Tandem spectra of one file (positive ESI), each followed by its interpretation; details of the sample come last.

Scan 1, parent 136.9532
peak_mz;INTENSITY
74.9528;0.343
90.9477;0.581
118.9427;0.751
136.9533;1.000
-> Likely iron adduct ion: FeCH5O4+. Confidence 0.95.

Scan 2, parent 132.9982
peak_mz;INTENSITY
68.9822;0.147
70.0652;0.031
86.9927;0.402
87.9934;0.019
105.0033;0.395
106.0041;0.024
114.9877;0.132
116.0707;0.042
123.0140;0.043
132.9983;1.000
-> Likely magnesium adduct ion: MgC2H5O5+. Confidence 0.97.

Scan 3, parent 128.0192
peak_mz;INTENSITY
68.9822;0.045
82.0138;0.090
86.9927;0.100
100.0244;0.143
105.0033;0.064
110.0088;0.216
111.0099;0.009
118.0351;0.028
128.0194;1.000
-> Likely magnesium adduct ion: MgC3H6NO3+. Confidence 0.92.

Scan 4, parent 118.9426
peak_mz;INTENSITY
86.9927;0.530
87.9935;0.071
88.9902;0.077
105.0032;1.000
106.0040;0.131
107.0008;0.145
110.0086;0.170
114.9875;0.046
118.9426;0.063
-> Likely inorganic or metal-containing ion. This scan alone may not settle the call. Confidence 0.78.

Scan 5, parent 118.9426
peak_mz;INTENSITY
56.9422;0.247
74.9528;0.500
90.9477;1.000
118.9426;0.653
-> Likely inorganic or metal-containing ion. Confidence 0.80.

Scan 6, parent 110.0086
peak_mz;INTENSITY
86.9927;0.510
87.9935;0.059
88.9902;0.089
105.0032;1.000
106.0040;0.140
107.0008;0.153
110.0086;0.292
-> Likely magnesium adduct ion: MgC3H4NO2+. This scan alone may not settle the call. Confidence 0.95.

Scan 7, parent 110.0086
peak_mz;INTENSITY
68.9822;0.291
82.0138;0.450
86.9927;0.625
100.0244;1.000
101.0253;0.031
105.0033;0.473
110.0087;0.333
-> Likely magnesium adduct ion: MgC3H4NO2+. Confidence 0.97.

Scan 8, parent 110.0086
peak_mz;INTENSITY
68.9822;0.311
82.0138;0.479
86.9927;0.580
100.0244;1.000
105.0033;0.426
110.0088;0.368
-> Likely magnesium adduct ion: MgC3H4NO2+. Confidence 0.97.

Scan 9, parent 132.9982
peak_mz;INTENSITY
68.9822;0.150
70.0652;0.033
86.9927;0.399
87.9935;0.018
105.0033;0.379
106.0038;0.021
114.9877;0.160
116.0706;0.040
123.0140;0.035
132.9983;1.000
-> Likely magnesium adduct ion: MgC2H5O5+. Confidence 0.97.

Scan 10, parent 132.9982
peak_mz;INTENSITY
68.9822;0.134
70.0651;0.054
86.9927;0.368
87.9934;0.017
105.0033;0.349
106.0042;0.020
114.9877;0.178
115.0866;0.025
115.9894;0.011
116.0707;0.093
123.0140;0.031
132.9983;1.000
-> Likely magnesium adduct ion: MgC2H5O5+. Confidence 0.97.

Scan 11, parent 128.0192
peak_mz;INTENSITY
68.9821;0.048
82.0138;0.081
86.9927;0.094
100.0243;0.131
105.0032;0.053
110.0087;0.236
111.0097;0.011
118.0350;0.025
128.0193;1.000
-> Likely magnesium adduct ion: MgC3H6NO3+. Confidence 0.92.

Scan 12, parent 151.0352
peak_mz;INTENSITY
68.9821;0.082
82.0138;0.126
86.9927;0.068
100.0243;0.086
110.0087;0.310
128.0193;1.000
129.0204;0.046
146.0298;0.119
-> Likely magnesium adduct ion: MgC5H7N2O2+. Confidence 0.56.

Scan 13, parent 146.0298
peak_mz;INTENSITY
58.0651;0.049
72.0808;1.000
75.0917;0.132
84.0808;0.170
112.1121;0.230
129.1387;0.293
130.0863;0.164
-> Unknown.

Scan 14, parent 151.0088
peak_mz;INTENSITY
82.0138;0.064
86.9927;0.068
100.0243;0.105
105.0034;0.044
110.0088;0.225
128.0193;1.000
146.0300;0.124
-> Likely magnesium adduct ion: MgC3H6NO3Na+. Confidence 0.81.

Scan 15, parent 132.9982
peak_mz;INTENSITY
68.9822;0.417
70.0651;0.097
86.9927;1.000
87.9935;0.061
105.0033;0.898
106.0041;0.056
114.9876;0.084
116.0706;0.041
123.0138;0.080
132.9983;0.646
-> Likely magnesium adduct ion: MgC2H5O5+. Confidence 0.97.

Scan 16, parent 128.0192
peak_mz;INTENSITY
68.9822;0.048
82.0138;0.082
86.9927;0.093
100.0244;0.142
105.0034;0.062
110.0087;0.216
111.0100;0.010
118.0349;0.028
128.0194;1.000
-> Likely magnesium adduct ion: MgC3H6NO3+. Confidence 0.92.

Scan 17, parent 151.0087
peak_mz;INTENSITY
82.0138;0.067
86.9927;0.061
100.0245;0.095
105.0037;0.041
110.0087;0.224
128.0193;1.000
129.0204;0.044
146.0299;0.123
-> Likely magnesium adduct ion: MgC3H6NO3Na+. Confidence 0.81.

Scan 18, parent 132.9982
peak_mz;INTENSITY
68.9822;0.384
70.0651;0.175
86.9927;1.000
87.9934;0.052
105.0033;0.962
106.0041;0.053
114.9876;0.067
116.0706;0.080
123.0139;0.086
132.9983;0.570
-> Likely magnesium adduct ion: MgC2H5O5+. Confidence 0.97.

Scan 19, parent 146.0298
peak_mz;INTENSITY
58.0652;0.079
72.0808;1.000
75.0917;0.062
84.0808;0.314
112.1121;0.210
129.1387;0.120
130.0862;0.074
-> Unknown.

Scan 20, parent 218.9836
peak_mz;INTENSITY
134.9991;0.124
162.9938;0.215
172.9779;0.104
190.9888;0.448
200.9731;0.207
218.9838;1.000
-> Tentative composition C7H4N2NaO3S+. The call may need more than this one scan. Confidence 0.69.

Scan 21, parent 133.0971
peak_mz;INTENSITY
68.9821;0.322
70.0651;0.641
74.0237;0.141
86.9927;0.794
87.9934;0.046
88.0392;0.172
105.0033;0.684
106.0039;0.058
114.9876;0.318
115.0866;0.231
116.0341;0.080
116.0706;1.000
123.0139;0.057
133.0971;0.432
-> Likely Ornithine, NCCCC(N)C(=O)O (C5H12N2O2, [M+H]+). Confidence 0.82.
Chance of each structure for C5H12N2O2 [M+H]+: 82% Ornithine, NCCCC(N)C(=O)O | 18% something else

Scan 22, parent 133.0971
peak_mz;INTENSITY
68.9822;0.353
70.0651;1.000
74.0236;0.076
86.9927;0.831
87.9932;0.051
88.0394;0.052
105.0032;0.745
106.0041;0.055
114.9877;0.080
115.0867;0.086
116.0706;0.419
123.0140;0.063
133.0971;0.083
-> Fragments: 116.0706 C5H10NO2+, 115.0867 C5H11N2O+, 70.0651 C4H8N+. Likely Ornithine, NCCCC(N)C(=O)O (C5H12N2O2, [M+H]+).

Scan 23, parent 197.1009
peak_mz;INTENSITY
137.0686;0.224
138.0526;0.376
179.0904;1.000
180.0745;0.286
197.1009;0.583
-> Main product ions: 180.0745 C6H11N3NaO2+, 179.0904 C6H12N4NaO+, 138.0526 C5H9NNaO2+, 137.0686 C5H10N2NaO+. Likely Arginine, NC(N)=NCCCC(N)C(=O)O (C6H14N4O2, [M+Na]+). Confidence 0.78.
Chance of each structure for C6H14N4O2 [M+Na]+: 78% Arginine, NC(N)=NCCCC(N)C(=O)O | 22% something else

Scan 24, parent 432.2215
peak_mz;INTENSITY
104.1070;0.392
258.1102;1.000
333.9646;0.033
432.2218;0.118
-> Ranked ion formulas (unconfirmed): C20H34NO9+, score 0.15. Low-mass fragments fit 104.1070 C5H14NO+. Commonly read as 104.1070 (choline), though other structures fit.

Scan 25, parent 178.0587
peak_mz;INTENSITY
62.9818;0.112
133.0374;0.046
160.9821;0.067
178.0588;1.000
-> Composition C6H9N3NaO2+; not identified further.

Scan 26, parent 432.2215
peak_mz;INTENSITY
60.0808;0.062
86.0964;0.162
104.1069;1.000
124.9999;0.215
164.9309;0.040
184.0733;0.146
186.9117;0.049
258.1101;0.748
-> Ranked ion formulas (unconfirmed): C20H34NO9+, score 0.10. Low-mass fragments fit 104.1069 C5H14NO+, 86.0964 C5H12N+, 60.0808 C3H10N+. Commonly read as 104.1069 (choline), though other structures fit.

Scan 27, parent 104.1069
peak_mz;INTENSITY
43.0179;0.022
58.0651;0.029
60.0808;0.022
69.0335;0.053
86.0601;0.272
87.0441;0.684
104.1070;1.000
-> Composition C5H14NO+; not identified further. This scan alone may not settle the call.

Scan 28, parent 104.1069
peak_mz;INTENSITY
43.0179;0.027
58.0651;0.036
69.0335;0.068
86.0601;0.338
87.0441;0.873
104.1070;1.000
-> Composition C5H14NO+; not identified further. Possibly formed in the source.

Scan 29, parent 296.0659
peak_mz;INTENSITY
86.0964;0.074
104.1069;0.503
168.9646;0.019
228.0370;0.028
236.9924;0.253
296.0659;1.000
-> Likely Glycero-3-phosphocholine, C[N+](C)(C)CCOP(=O)([O-])OCC(O)CO (C8H20NO6P, [M+K]+). Confidence 0.87.
Chance of each structure for C8H20NO6P [M+K]+: 87% Glycero-3-phosphocholine, C[N+](C)(C)CCOP(=O)([O-])OCC(O)CO | 13% something else
